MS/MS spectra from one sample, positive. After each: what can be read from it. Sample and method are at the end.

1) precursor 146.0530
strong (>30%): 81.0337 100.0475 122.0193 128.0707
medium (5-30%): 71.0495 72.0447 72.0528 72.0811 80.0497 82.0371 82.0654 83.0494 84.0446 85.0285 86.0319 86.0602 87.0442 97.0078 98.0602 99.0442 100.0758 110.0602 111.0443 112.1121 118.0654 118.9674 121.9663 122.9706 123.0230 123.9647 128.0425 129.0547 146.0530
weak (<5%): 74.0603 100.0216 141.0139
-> Ion formula C6H9O4+; adduct and structure open. What was isolated is the M+1 isotope of that ion. Retention 15.7 min.

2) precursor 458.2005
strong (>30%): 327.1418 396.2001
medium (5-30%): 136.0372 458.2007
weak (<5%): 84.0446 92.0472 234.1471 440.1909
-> Formula candidates: C25H32NO5S+ 0.60. The first would be C25H31NO5S as [M+H]+. Assuming C25H32NO5S+: main product ions: 396.2001 C24H30NO2S+, 327.1418 C20H23O2S+. Retention 15.6 min.

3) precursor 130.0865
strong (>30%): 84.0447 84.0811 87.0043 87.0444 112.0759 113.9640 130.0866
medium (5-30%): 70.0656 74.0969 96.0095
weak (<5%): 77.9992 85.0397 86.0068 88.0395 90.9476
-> C6H12NO2+; most likely C6H11NO2 as [M+H]+. No structure assigned. Confidence 0.86. Retention 14.3 min.
Peak formulas, by exact mass: 130.0866 precursor | 112.0759 C6H10NO+ | 87.0444 C4H7O2+ | 84.0811 C5H10N+ | 84.0447 C4H6NO+ | 74.0969 C4H12N+ | 70.0656 C4H8N+

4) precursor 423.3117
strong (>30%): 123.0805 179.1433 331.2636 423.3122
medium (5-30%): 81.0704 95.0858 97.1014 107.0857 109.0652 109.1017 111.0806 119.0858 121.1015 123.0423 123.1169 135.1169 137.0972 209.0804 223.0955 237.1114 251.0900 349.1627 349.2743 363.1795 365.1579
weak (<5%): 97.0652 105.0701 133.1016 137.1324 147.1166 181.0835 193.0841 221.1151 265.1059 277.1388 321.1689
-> C25H43O5+; most likely C25H42O5 as [M+H]+. No structure assigned. Confidence 0.78. Retention 14.1 min.
Candidates for C25H42O5 [M+H]+, with the chance of each: CCCCCc1oc(C=CCCCCCCCCC(=O)OCC(O)CO)c(C)c1C (in silico), p=0.16 | something else, p=0.84
Peak formulas, by exact mass: 423.3122 precursor | 349.2743 C22H37O3+ | 331.2636 C22H35O2+ | 209.0804 C11H13O4+ | 179.1433 C12H19O+ | 147.1166 C11H15+ | 137.1324 C10H17+ | 137.0972 C9H13O+ | 135.1169 C10H15+ | 133.1016 C10H13+ | 123.1169 C9H15+ | 123.0805 C8H11O+ | 121.1015 C9H13+ | 119.0858 C9H11+ | 111.0806 C7H11O+ | 109.1017 C8H13+ | 109.0652 C7H9O+ | 107.0857 C8H11+ | 105.0701 C8H9+ | 97.1014 C7H13+ | 97.0652 C6H9O+ | 95.0858 C7H11+ | 81.0704 C6H9+

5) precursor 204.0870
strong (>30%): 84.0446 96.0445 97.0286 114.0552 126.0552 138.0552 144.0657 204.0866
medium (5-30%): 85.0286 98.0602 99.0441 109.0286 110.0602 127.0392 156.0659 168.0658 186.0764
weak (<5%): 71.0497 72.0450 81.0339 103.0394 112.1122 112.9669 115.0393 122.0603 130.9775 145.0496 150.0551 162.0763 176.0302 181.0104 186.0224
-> Likely N-acetylglucosamine, CC(=O)NC1C(O)OC(CO)C(O)C1O or a close isomer (C8H15NO6, [M+H-H2O]+). Confidence 0.74. Retention 15.5 min.
Candidates, with the chance of each: N-acetylglucosamine, CC(=O)NC1C(O)OC(CO)C(O)C1O as [M+H-H2O]+, p=0.37 | N-Acetyl-D-Mannosamine, CC(=O)NC(C=O)C(O)C(O)C(O)CO as [M+H-H2O]+, p=0.08 | CC1=NC2C(O1)OC(CO)C(O)C2O as [M+H]+, p=0.05 | CC(=O)NC1C(O)C(O)OC(CO)C1O as [M+H-H2O]+, p=0.03 | something else, p=0.47
Peak formulas, by exact mass: 204.0866 precursor | 186.0764 C8H12NO4+ | 168.0658 C8H10NO3+ | 156.0659 C7H10NO3+ | 144.0657 C6H10NO3+ | 138.0552 C7H8NO2+ | 127.0392 C6H7O3+ | 126.0552 C6H8NO2+ | 114.0552 C5H8NO2+ | 110.0602 C6H8NO+ | 109.0286 C6H5O2+ | 103.0394 C4H7O3+ | 99.0441 C5H7O2+ | 98.0602 C5H8NO+ | 97.0286 C5H5O2+ | 96.0445 C5H6NO+ | 85.0286 C4H5O2+ | 84.0446 C4H6NO+

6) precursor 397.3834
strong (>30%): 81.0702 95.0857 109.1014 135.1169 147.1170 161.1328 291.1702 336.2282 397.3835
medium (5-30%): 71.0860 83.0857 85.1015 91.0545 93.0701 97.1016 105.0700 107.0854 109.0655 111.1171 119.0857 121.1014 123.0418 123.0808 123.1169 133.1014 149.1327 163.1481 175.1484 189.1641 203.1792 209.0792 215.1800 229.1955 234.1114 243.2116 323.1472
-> Tentative composition C29H49+. Confidence 0.83. Retention 13.8 min.
Peak formulas, by exact mass: 397.3835 precursor | 243.2116 C18H27+ | 229.1955 C17H25+ | 215.1800 C16H23+ | 203.1792 C15H23+ | 189.1641 C14H21+ | 175.1484 C13H19+ | 163.1481 C12H19+ | 161.1328 C12H17+ | 149.1327 C11H17+ | 147.1170 C11H15+ | 135.1169 C10H15+ | 133.1014 C10H13+ | 123.1169 C9H15+ | 121.1014 C9H13+ | 119.0857 C9H11+ | 111.1171 C8H15+ | 109.1014 C8H13+ | 107.0854 C8H11+ | 105.0700 C8H9+ | 97.1016 C7H13+ | 95.0857 C7H11+ | 93.0701 C7H9+ | 91.0545 C7H7+ | 85.1015 C6H13+ | 83.0857 C6H11+ | 81.0702 C6H9+ | 71.0860 C5H11+

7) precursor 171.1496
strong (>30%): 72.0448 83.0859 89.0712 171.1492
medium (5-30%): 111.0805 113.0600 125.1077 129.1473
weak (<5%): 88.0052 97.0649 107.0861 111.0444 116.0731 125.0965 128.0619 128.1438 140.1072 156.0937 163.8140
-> [M+H]+ of C9H18N2O; best candidate, uncertain: 3-Cyclohexyl-1,1-dimethylurea, CN(C)C(=O)NC1CCCCC1. Confidence 0.63. Retention 14.3 min.
Candidates for C9H18N2O [M+H]+, with the chance of each: 3-Cyclohexyl-1,1-dimethylurea, CN(C)C(=O)NC1CCCCC1, p=0.63 | something else, p=0.37
Peak formulas, by exact mass: 171.1492 precursor | 140.1072 C8H14NO+ | 125.1077 C7H13N2+ | 125.0965 C8H13O+ | 111.0805 C7H11O+ | 107.0861 C8H11+ | 89.0712 C3H9N2O+ | 83.0859 C6H11+ | 72.0448 C3H6NO+

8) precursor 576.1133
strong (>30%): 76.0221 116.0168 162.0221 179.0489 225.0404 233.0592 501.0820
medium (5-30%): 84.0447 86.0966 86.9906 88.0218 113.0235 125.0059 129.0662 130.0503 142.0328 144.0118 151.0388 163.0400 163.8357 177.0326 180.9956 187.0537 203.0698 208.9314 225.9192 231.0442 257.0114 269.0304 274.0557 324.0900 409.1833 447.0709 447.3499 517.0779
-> Neutral losses: C2H5NO2 to 501.0820, C5H7NO3 to 447.0709. By mass alone: 130.0503 C5H8NO3+, 129.0662 C5H9N2O2+, 113.0235 C5H5O3+, 86.0966 C5H12N+, 84.0447 C4H6NO+. Retention 15.6 min.

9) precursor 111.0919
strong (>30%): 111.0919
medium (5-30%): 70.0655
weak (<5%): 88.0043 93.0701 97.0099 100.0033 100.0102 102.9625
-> Ion formula C6H11N2+; adduct and structure open. A better scan would help confirm this. Confidence 0.97. Retention 15.4 min.
Peak formulas, by exact mass: 111.0919 precursor | 70.0655 C4H8N+

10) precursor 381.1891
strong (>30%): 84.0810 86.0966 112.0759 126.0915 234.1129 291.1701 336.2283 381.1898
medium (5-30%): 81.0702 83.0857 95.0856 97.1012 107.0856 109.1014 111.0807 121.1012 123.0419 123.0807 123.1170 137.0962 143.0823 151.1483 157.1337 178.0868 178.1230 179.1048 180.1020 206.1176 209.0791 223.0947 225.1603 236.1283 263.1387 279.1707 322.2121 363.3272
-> By mass alone: 157.1337 C8H17N2O+, 151.1483 C11H19+, 143.0823 C6H11N2O2+, 137.0962 C9H13O+, 126.0915 C7H12NO+, 123.1170 C9H15+, 123.0807 C8H11O+, 121.1012 C9H13+, 112.0759 C6H10NO+, 111.0807 C7H11O+, 109.1014 C8H13+, 107.0856 C8H11+, 97.1012 C7H13+, 95.0856 C7H11+, 86.0966 C5H12N+, 84.0810 C5H10N+, 83.0857 C6H11+, 81.0702 C6H9+. Retention 13.8 min.

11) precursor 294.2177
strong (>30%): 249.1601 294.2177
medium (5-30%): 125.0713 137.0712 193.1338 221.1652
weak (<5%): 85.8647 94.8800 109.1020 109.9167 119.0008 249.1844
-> Neutral losses: C2H7N to 249.1601. Formula candidates: C16H28N3O2+ 0.79. The first would be C16H27N3O2 as [M+H]+. Assuming C16H28N3O2+: peaks explained: 249.1601 C14H21N2O2+, 221.1652 C13H21N2O+, 193.1338 C11H17N2O+, 137.0712 C7H9N2O+, 125.0713 C6H9N2O+. Retention 14.2 min.

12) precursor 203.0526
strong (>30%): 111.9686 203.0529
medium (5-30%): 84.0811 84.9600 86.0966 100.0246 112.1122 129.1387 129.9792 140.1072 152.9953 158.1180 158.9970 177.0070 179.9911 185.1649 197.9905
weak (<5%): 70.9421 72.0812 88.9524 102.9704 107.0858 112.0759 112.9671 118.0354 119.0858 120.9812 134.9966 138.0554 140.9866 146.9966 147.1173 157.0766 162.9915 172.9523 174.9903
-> By mass alone: 157.0766 C10H9N2+, 138.0554 C7H8NO2+. Retention 15.5 min.

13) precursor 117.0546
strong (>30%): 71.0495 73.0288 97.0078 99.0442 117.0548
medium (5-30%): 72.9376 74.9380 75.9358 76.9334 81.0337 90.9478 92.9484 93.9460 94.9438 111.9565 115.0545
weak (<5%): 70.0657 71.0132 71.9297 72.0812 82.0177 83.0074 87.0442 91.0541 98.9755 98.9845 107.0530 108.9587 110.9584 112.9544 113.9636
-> C5H9O3+; most likely C5H8O3 as [M+H]+. No structure assigned. Confidence 0.72. Retention 15.9 min.
Peak formulas, by exact mass: 117.0548 precursor | 99.0442 C5H7O2+ | 81.0337 C5H5O+ | 73.0288 C3H5O2+ | 71.0495 C4H7O+

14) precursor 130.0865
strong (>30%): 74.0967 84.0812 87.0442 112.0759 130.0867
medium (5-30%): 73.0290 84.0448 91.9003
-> C6H12NO2+; most likely C6H11NO2 as [M+H]+. No structure assigned. A better scan would help confirm this. Confidence 0.86. Retention 15.3 min.
Peak formulas, by exact mass: 130.0867 precursor | 112.0759 C6H10NO+ | 87.0442 C4H7O2+ | 84.0812 C5H10N+ | 84.0448 C4H6NO+ | 74.0967 C4H12N+ | 73.0290 C3H5O2+

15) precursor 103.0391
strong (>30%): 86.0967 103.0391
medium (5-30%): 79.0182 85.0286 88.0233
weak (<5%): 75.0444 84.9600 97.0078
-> Neutral losses: H2O to 85.0286. By mass alone: 85.0286 C4H5O2+. Retention 15.6 min.

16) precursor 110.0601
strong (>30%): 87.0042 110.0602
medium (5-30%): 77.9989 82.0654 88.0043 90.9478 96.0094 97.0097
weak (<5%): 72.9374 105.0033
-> Ion formula C6H8NO+; adduct and structure open. A better scan would help confirm this. Some main peaks are unassigned, so the spectrum may be mixed. Retention 15.7 min.

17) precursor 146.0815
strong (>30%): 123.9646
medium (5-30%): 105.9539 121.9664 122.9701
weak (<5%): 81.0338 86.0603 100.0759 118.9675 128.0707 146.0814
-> Tentative composition C6H12NO3+. Another ion of the same compound would help confirm this. Some main peaks are unassigned, so the spectrum may be mixed. Retention 14.3 min.

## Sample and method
Source given for the study: Solanum lycopersicum
Mass spectrometer: Q Exactive
Method: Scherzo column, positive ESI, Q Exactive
Extract: methanol-water (1:1)
Dataset: Tomato Endophyte Positive Mode
